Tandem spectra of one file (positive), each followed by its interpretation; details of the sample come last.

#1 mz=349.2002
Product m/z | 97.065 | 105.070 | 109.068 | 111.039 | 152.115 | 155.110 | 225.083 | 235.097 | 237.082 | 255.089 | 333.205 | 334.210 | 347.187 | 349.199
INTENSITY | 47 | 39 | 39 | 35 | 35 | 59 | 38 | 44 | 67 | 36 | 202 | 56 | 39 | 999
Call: The ion is C18H30NaO5+. This ion alone may not settle the call. RT 317 s.

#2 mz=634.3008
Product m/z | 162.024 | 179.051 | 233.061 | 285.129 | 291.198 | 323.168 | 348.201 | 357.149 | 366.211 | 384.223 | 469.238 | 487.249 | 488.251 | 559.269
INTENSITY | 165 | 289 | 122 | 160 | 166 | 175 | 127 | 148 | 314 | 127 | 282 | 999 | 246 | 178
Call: Likely formula C28H47N3O11S ([M+H]+, ion C28H48N3O11S+). A better scan would help confirm this. (p = 0.71). RT 291 s.
Fragment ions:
162.024 = C5H8NO3S+
291.198 = C18H27O3+
Chance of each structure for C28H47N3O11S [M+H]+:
CCCCCC(O)C=CC1C(SCC(NC(=O)CCC(N)C(=O)O)C(=O)NCC(=O)O)CC(O)C1CC(O)CCC(=O)O (in silico): 0.11
not listed: 0.89

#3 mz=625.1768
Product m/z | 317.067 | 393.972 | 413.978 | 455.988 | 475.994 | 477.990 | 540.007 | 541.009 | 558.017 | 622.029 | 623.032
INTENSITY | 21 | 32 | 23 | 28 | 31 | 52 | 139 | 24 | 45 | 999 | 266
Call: The ion is C28H33O16+. Much of the strong signal is not assigned to this ion. RT 243 s.

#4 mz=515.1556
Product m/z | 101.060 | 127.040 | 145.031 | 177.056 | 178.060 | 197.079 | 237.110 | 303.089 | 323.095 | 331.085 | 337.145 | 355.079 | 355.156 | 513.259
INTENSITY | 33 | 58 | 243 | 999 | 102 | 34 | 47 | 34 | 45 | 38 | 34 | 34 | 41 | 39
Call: Tentative composition C26H27O11+. (p = 0.90). RT 289 s.
Fragment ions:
127.040 = C6H7O3+
145.031 = C9H5O2+
177.056 = C10H9O3+
323.095 = C19H15O5+
355.156 = C21H23O5+
Chance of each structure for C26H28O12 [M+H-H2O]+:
COc1cc(C=CC(=O)OC2C(O)C(O)C(O)C(OC(=O)C=Cc3ccc(O)c(OC)c3)C2O)ccc1O: 0.09
COc1cc(C=CC(=O)OC2C(O)C(O)C(OC(=O)C=Cc3ccc(O)c(OC)c3)C(O)C2O)ccc1O: 0.06
not listed: 0.85

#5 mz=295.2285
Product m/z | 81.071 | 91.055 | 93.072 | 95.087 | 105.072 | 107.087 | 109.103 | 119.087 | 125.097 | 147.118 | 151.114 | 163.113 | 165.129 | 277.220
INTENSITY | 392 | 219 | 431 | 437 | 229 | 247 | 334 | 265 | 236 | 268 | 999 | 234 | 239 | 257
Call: Likely formula C18H30O3 ([M+H]+, ion C18H31O3+). (p = 0.79). RT 312 s.
Fragment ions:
81.071 = C6H9+
91.055 = C7H7+
93.072 = C7H9+
95.087 = C7H11+
105.072 = C8H9+
107.087 = C8H11+
109.103 = C8H13+
119.087 = C9H11+
125.097 = C8H13O+
147.118 = C11H15+
151.114 = C10H15O+
163.113 = C11H15O+
165.129 = C11H17O+
277.220 = C18H29O2+

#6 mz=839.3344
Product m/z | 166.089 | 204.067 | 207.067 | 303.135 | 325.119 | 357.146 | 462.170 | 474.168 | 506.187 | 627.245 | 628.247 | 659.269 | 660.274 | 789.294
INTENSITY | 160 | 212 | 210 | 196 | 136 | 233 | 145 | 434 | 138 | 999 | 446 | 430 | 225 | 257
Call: Precursor loses C6H12O6 to 659.269. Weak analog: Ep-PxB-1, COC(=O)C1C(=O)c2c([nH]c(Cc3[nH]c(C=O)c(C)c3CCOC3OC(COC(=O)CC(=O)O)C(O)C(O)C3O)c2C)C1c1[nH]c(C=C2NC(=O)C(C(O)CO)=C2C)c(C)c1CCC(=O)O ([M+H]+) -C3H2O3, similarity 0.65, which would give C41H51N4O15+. RT 253 s.

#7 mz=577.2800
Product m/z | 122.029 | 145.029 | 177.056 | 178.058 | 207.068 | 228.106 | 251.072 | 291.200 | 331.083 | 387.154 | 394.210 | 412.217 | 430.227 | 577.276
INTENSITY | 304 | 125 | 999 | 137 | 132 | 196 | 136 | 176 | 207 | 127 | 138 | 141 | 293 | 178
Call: Not annotated. RT 294 s.

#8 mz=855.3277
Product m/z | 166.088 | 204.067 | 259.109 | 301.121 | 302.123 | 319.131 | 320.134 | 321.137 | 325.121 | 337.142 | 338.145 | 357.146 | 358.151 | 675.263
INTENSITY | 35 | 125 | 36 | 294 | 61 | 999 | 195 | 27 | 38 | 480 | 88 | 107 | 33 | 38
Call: Likely formula C41H50N4O16 ([M+H]+, ion C41H51N4O16+). (p = 0.74). RT 227 s.
Fragment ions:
204.067 = C11H10NO3+
301.121 = C16H17N2O4+

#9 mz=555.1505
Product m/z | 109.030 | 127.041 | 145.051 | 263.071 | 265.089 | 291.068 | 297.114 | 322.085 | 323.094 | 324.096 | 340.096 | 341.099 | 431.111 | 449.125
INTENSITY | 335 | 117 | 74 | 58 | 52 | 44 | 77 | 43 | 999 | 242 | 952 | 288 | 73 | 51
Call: Ranked ion formulas (unconfirmed): C26H28NaO12+ (97% of fragment height); C21H32O15P+ (100% of fragment height). RT 277 s.

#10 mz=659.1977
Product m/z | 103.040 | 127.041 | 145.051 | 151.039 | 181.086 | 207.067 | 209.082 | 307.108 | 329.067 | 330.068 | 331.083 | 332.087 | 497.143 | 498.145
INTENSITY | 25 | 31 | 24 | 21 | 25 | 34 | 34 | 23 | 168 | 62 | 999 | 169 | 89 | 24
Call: Ranked ion formulas (unconfirmed): C30H36NaO15+ (97% of fragment height). RT 277 s.

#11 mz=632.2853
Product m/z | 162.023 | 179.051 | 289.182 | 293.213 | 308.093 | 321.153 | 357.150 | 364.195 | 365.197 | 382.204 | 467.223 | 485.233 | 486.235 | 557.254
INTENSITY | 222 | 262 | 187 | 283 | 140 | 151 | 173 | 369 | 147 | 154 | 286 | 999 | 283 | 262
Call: Precursor loses C2H5NO2 to 557.254. RT 280 s.

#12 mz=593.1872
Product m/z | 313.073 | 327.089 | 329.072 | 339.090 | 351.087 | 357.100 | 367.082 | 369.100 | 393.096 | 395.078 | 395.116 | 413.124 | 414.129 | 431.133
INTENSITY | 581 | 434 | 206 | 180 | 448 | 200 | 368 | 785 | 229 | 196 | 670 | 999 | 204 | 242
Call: Precursor loses C6H10O5 to 431.133, C6H12O6 to 413.124. RT 256 s.

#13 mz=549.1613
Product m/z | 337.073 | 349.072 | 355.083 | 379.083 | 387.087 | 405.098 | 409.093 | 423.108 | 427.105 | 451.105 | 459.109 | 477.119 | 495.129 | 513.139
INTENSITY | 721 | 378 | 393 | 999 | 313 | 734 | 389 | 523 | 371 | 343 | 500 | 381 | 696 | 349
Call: Likely formula C26H28O13 ([M+H]+, ion C26H29O13+). (p = 0.99). RT 237 s.
Fragment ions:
337.073 = C19H13O6+
355.083 = C19H15O7+
387.087 = C23H15O6+
405.098 = C23H17O7+
423.108 = C23H19O8+
427.105 = C22H19O9+
451.105 = C24H19O9+
459.109 = C26H19O8+
Chance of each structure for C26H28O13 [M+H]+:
CC1OC(c2c(O)c(C3OCC(O)C(O)C3O)c3oc(-c4ccc(O)cc4)cc(=O)c3c2O)C(O)C(O)C1O (in silico): 0.08
CC1OC(c2c(O)c(C3OCC(O)C(O)C3O)c(O)c3c(=O)cc(-c4ccc(O)cc4)oc23)C(O)C(O)C1O (in silico): 0.04
not listed: 0.88

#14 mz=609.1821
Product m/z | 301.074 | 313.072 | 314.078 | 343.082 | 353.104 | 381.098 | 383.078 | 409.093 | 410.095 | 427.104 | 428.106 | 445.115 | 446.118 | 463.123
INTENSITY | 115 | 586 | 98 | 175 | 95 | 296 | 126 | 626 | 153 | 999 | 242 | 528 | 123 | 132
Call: [M+H]+ of C28H32O15; a weak lead is COc1cc2oc(-c3ccc(O)c(O)c3)cc(=O)c2c(O)c1C1OC(CO)C(O)C(O)C1OC1OC(C)C(O)C(O)C1O or something close to it. (p = 0.51). RT 265 s.
Fragment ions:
301.074 = C16H13O6+
313.072 = C17H13O6+
353.104 = C20H17O6+
381.098 = C21H17O7+
383.078 = C20H15O8+
427.104 = C22H19O9+
445.115 = C22H21O10+

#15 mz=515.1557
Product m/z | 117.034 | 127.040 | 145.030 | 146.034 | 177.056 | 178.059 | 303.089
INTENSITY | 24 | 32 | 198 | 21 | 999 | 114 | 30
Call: Likely formula C26H26O11 ([M+H]+, ion C26H27O11+). Class: Cinnamic acids and derivatives. (p = 0.71). RT 304 s.
Fragment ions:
145.030 = C9H5O2+
177.056 = C10H9O3+
Chance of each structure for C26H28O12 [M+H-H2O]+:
COc1cc(C=CC(=O)OC2C(O)C(O)C(O)C(OC(=O)C=Cc3ccc(O)c(OC)c3)C2O)ccc1O: 0.09
COc1cc(C=CC(=O)OC2C(O)C(O)C(OC(=O)C=Cc3ccc(O)c(OC)c3)C(O)C2O)ccc1O: 0.06
not listed: 0.85

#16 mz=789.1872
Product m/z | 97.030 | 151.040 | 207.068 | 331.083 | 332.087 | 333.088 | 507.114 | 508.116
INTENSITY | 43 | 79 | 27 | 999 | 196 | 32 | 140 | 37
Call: Likely formula C36H36O20 ([M+H]+, ion C36H37O20+). (p = 0.76). RT 257 s.
Fragment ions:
97.030 = C5H5O2+
151.040 = C8H7O3+
331.083 = C17H15O7+

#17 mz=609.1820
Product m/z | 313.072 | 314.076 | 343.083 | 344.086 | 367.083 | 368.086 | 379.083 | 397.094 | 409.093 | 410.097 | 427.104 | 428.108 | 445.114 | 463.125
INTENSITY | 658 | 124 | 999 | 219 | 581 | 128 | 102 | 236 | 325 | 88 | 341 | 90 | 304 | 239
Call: [M+H]+ of C28H32O15; a weak lead is COc1cc(-c2cc(=O)c3c(O)c(C4OC(CO)C(O)C(O)C4OC4OC(C)C(O)C(O)C4O)c(O)cc3o2)ccc1O or something close to it. (p = 0.53). RT 230 s.
Fragment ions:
313.072 = C17H13O6+
343.083 = C18H15O7+
367.083 = C20H15O7+
397.094 = C21H17O8+
427.104 = C22H19O9+
445.114 = C22H21O10+
463.125 = C22H23O11+
Chance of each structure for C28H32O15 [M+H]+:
COc1cc(-c2cc(=O)c3c(O)c(C4OC(CO)C(O)C(O)C4OC4OC(C)C(O)C(O)C4O)c(O)cc3o2)ccc1O: 0.08
COc1ccc(-c2cc(=O)c3c(O)c(C4OC(CO)C(O)C(O)C4OC4OC(C)C(O)C(O)C4O)c(O)cc3o2)cc1O (in silico): 0.05
COc1cc2oc(-c3ccc(O)c(O)c3)cc(=O)c2c(O)c1C1OC(CO)C(O)C(O)C1OC1OC(C)C(O)C(O)C1O: 0.03
not listed: 0.84

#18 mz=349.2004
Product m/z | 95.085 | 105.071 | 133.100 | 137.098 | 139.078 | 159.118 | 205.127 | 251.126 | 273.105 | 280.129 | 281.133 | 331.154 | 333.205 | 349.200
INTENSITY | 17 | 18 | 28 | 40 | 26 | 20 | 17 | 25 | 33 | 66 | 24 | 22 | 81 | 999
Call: Likely formula C18H30O5 ([M+Na]+, ion C18H30NaO5+). This ion alone may not settle the call. (p = 0.71). RT 319 s.
Fragment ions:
105.071 = C8H9+
137.098 = C9H13O+
139.078 = C8H11O2+
159.118 = C12H15+
251.126 = C12H20NaO4+
349.200 = C18H30NaO5+ (precursor)

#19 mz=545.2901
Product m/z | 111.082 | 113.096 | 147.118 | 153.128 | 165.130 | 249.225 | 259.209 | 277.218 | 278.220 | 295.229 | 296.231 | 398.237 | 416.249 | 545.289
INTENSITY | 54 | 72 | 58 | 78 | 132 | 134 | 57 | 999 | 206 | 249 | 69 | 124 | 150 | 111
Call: Precursor loses C5H7NO3 to 416.249. Ranked ion formulas (unconfirmed): C27H46O9P+ (96% of fragment height). RT 330 s.

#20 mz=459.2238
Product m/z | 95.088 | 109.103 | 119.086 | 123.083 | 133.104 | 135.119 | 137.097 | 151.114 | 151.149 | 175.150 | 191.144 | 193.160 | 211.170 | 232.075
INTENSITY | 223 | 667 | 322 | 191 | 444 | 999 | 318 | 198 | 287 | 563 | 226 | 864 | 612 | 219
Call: [M+H]+ of C22H34O10; a weak lead is CC1=CC(=O)CC(C)(C)C1CCC(C)OC1OC(COC(=O)CC(=O)O)C(O)C(O)C1O or something close to it. (p = 0.66). RT 260 s.
Fragment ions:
95.088 = C7H11+
109.103 = C8H13+
119.086 = C9H11+
123.083 = C8H11O+
133.104 = C10H13+
135.119 = C10H15+
137.097 = C9H13O+
151.114 = C10H15O+
151.149 = C11H19+
175.150 = C13H19+
191.144 = C13H19O+
193.160 = C13H21O+
211.170 = C13H23O2+
Chance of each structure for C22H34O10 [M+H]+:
CC1=CC(=O)CC(C)(C)C1CCC(C)OC1OC(COC(=O)CC(=O)O)C(O)C(O)C1O: 0.66
not listed: 0.34

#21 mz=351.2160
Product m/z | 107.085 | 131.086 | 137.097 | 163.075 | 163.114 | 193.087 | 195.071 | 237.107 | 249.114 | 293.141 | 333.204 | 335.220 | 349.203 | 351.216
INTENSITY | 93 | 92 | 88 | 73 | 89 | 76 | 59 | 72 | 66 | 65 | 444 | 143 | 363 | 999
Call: The ion is C18H32NaO5+. This ion alone may not settle the call. RT 330 s.

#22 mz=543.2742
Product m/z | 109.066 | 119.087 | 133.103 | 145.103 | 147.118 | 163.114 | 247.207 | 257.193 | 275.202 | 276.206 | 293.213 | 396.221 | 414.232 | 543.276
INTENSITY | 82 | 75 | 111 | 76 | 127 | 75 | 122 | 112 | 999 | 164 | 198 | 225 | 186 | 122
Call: Precursor loses C5H7NO3 to 414.232. By mass alone: 145.103 C11H13+, 133.103 C10H13+, 119.087 C9H11+. RT 320 s.

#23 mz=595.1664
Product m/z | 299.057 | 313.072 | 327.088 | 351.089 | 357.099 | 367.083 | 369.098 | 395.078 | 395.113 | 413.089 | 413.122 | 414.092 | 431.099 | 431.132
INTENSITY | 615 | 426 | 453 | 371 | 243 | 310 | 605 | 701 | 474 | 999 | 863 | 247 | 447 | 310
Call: Tentative composition C27H31O15+. (p = 0.61). RT 247 s.
Fragment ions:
299.057 = C16H11O6+
313.072 = C17H13O6+
327.088 = C18H15O6+
351.089 = C20H15O6+
357.099 = C19H17O7+
367.083 = C20H15O7+
369.098 = C20H17O7+
413.089 = C21H17O9+
431.099 = C21H19O10+

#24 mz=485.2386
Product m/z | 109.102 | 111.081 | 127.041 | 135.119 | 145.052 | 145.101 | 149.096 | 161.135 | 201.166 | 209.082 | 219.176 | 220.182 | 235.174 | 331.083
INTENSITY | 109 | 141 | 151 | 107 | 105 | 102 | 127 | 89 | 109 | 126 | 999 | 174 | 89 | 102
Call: Likely formula C24H36O10 ([M+H]+, ion C24H37O10+). A better scan would help confirm this. (p = 0.89). RT 270 s.
Fragment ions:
109.102 = C8H13+
111.081 = C7H11O+
127.041 = C6H7O3+
135.119 = C10H15+
145.052 = C6H9O4+
161.135 = C12H17+
201.166 = C15H21+
209.082 = C11H13O4+
219.176 = C15H23O+
235.174 = C15H23O2+

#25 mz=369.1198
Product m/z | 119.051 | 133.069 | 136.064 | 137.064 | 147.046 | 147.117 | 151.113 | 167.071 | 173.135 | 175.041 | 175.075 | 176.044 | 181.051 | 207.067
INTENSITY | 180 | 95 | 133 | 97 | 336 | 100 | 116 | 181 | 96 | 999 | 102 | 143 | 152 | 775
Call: Likely formula C17H20O9 ([M+H]+, ion C17H21O9+). (p = 0.71). RT 241 s.
Fragment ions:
119.051 = C8H7O+
147.046 = C9H7O2+
147.117 = C11H15+
151.113 = C10H15O+
167.071 = C9H11O3+
173.135 = C13H17+
175.041 = C10H7O3+
181.051 = C9H9O4+
207.067 = C11H11O4+
Chance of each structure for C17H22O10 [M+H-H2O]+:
Sinapoylhexoside, COc1cc(C=CC(=O)OC2OC(CO)C(O)C(O)C2O)cc(OC)c1O: 0.10
sinapoyl glucose, COc1cc(C=CC(=O)C(=O)C(O)C(O)C(O)C(O)CO)cc(OC)c1O: 0.07
not listed: 0.83

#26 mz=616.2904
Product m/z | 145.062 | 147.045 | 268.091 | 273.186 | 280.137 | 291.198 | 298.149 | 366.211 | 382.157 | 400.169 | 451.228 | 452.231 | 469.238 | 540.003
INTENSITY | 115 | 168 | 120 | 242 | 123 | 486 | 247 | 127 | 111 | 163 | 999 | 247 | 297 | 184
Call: Tentative composition C28H46N3O10S+. (p = 0.77). RT 286 s.
Fragment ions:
145.062 = C5H9N2O3+
147.045 = C9H7O2+
291.198 = C18H27O3+
400.169 = C15H30NO9S+

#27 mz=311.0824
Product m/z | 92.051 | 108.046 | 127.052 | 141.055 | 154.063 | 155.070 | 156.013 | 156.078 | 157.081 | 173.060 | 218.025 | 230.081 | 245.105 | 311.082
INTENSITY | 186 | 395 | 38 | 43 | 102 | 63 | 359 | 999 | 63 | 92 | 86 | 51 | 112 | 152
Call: Likely Sulfadimethoxine, COc1cc(NS(=O)(=O)c2ccc(N)cc2)nc(OC)n1 (C12H14N4O4S, [M+H]+). (p = 0.79). RT 261 s.
Fragment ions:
92.051 = C6H6N+ from *c1ccc(N)cc1
108.046 = C6H6NO+
154.063 = C6H8N3O2+ from *Nc1cc(OC)nc(OC)n1
156.013 = C6H6NO2S+ from *S(=O)(=O)c1ccc(N)cc1
156.078 = C6H10N3O2+ from *Nc1cc(OC)nc(OC)n1
218.025 = C6H8N3O4S+ from *S(=O)(=O)Nc1cc(OC)nc(OC)n1
245.105 = C12H13N4O2+
311.082 = C12H15N4O4S+ (precursor)
Chance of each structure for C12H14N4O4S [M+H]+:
Sulfadimethoxine, COc1cc(NS(=O)(=O)c2ccc(N)cc2)nc(OC)n1: 0.79
sulphamoprine, COc1cc(OC)nc(NS(=O)(=O)c2ccc(N)cc2)n1: 0.09
Sulfadoxine, COc1ncnc(NS(=O)(=O)c2ccc(N)cc2)c1OC: 0.05
not listed: 0.07

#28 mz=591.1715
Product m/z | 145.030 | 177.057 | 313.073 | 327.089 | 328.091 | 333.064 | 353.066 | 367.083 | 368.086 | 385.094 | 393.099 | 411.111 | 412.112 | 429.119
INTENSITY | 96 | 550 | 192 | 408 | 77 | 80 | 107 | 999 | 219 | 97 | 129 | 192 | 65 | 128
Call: Likely formula C28H30O14 ([M+H]+, ion C28H31O14+). A better scan would help confirm this. (p = 0.86). RT 262 s.
Fragment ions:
145.030 = C9H5O2+
177.057 = C10H9O3+
313.073 = C17H13O6+
327.089 = C18H15O6+
333.064 = C16H13O8+
353.066 = C19H13O7+
367.083 = C20H15O7+
385.094 = C20H17O8+
393.099 = C22H17O7+
411.111 = C22H19O8+
429.119 = C22H21O9+
Chance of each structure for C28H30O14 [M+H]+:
COc1cc(-c2cc(=O)c3c(O)c(C4OC(C)C(O)C(=O)C4OC4OC(C)C(O)C(O)C4O)c(O)cc3o2)ccc1O (in silico): 0.11
not listed: 0.89

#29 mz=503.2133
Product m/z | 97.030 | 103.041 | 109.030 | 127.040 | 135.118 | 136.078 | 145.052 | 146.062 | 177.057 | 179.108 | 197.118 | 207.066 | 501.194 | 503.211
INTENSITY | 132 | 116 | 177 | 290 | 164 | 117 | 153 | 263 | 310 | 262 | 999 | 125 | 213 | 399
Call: Precursor loses C12H20O10 to 179.108. RT 238 s.

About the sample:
Sample origin: Zea mays
Acquired on: maXis
Preparation in this study: Foodomics extraction protocol for silage samples; LC-MS on a maXis QTOF instrument.
Treatment: before ensiling
Material: corn silage
Project: Corn silage samples 2017-2018
Repository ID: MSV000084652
